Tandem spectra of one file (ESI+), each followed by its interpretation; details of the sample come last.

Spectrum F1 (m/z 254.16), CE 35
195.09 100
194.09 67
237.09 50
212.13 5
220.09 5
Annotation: Ion formula probably C11H20N5O2+. The call may need more than this one scan. Retention 1295 s.

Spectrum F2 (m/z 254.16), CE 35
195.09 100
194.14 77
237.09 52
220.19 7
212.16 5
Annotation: Ion formula probably C11H20N5O2+. The call may need more than this one scan. Retention 1318 s.

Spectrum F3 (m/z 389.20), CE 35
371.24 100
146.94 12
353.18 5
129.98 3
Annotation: Ion formula probably C16H29N4O7+. The call may need more than this one scan. Retention 1355 s.

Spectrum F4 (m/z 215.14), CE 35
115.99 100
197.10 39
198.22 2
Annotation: Ion formula probably C10H19N2O3+. The call may need more than this one scan. Retention 1361 s.

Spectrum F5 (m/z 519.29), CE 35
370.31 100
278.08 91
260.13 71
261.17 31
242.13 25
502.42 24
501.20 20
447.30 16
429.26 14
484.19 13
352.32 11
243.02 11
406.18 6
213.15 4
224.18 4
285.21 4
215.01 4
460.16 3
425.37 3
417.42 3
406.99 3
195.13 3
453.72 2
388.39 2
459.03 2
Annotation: Ion formula probably C29H43O8+. The call may need more than this one scan. The spectrum may be mixed. Retention 1366 s.

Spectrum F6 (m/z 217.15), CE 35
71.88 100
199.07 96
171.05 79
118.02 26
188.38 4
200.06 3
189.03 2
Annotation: Ion formula probably C10H21N2O3+. The call may need more than this one scan. Retention 1431 s.

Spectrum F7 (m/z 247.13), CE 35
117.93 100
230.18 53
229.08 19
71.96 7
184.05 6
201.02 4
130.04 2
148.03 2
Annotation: Ion formula probably C10H19N2O5+. The call may need more than this one scan. Retention 1441 s.

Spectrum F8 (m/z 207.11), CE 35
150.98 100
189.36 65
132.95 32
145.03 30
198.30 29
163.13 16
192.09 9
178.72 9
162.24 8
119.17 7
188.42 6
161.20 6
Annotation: Ion formula probably C11H15N2O2+. The call may need more than this one scan. Retention 1445 s.

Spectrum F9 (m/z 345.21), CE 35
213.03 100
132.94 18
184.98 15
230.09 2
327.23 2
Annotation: Ion formula probably C15H29N4O5+. The call may need more than this one scan. Retention 1446 s.

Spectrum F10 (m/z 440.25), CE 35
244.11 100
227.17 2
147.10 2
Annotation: Ion formula probably C20H34N5O6+. The call may need more than this one scan. Retention 1473 s.
Chance of each structure for C20H33N5O6 [M+H]+: CC(C)C(NC(=O)C1CCCN1)C(=O)N1CCCC1C(=O)NC(CCC(N)=O)C(=O)O (in silico): 0.17; other: 0.83

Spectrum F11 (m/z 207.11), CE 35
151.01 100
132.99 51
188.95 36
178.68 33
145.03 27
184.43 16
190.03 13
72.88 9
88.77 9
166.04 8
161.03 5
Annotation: Ion formula probably C11H15N2O2+. This ion alone may not settle the call. Retention 1491 s.

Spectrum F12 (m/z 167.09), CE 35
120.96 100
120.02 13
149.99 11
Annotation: Ion formula probably C9H12NO2+. The selected precursor is its M+1 isotope peak. Retention 1491 s.

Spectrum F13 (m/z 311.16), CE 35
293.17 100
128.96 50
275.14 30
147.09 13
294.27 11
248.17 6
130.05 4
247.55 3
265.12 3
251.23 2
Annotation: Ion formula probably C15H23N2O5+. The call may need more than this one scan. Retention 1506 s.

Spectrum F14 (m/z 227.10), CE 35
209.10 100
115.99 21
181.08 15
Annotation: Ion formula probably C10H15N2O4+. The call may need more than this one scan. Retention 1526 s.

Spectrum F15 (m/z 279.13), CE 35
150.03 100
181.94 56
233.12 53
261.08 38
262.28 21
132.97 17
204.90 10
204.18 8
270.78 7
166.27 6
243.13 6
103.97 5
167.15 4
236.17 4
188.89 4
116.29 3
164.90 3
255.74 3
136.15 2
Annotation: Ion formula probably C14H19N2O4+. The call may need more than this one scan. Retention 1540 s.

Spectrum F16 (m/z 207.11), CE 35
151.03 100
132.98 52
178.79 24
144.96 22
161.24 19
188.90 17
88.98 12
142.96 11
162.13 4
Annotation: Ion formula probably C11H15N2O2+. The call may need more than this one scan. Retention 1592 s.

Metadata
Listed for the study as a whole: food metagenome, blank sample
Mass spectrometer: LTQ-FT (Thermo Fisher Scientific)
Run details: food: Cheese (Parmesan); organism: food metagenome
Project: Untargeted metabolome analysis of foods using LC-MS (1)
